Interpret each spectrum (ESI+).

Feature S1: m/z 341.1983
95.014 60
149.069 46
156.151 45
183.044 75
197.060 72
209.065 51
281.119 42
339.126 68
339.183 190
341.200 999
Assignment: Ranked ion formulas (unconfirmed): C19H25N4O2+ (51% of fragment height). Eluted at 11.1 min.

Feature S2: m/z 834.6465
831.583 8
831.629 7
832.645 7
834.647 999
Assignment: Tentative composition C47H89NNaO9+. Another ion of the same compound would help confirm this. Eluted at 11.2 min.

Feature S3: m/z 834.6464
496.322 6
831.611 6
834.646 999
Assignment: Tentative composition C47H89NNaO9+. Another ion of the same compound would help confirm this. Eluted at 11.2 min.

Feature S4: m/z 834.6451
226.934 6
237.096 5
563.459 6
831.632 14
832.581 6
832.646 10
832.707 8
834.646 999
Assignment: Tentative composition C47H89NNaO9+. Another ion of the same compound would help confirm this. Eluted at 11.2 min.

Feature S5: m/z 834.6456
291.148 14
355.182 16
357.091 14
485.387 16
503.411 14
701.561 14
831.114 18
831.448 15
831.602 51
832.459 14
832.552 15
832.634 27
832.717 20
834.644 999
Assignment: Tentative composition C47H89NNaO9+. Another ion of the same compound would help confirm this. Eluted at 11.3 min.

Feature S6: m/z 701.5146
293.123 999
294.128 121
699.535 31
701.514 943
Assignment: Ranked ion formulas (unconfirmed): C38H73N2O7S+ (70% of fragment height). Eluted at 12.1 min.

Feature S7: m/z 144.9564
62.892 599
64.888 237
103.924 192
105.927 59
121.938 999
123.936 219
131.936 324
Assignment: Likely inorganic or metal-containing ion. (p = 0.80). Eluted at 12.1 min.

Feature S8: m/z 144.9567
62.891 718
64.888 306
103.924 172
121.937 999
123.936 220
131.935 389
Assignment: Likely inorganic or metal-containing ion. (p = 0.80). Eluted at 12.2 min.

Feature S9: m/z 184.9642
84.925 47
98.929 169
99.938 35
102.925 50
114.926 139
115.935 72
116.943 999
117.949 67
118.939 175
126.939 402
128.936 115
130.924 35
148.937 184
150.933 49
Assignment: Likely inorganic or metal-containing ion. (p = 0.80). Eluted at 12.3 min.

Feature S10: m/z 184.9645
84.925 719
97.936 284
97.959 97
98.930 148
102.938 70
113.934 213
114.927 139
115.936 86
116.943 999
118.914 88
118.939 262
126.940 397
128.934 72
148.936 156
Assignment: Likely inorganic or metal-containing ion. (p = 0.80). Eluted at 12.3 min.

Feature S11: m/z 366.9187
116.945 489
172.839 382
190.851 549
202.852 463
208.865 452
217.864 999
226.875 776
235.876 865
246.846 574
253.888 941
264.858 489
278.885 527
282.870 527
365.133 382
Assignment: Likely inorganic or metal-containing ion. (p = 0.80). Eluted at 12.5 min.

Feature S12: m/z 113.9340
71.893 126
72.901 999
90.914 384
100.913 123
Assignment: Likely inorganic or metal-containing ion. (p = 0.80). Eluted at 12.5 min.

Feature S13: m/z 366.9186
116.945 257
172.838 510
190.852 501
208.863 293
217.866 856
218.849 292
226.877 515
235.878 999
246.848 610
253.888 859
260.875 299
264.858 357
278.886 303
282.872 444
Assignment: Likely inorganic or metal-containing ion. (p = 0.80). Eluted at 12.5 min.

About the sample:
Source: Lobophytum sp.
Instrument: maXis
Material: soft coral extract
Dataset: Soft Coral Lobophytum in Sabang Island 2020
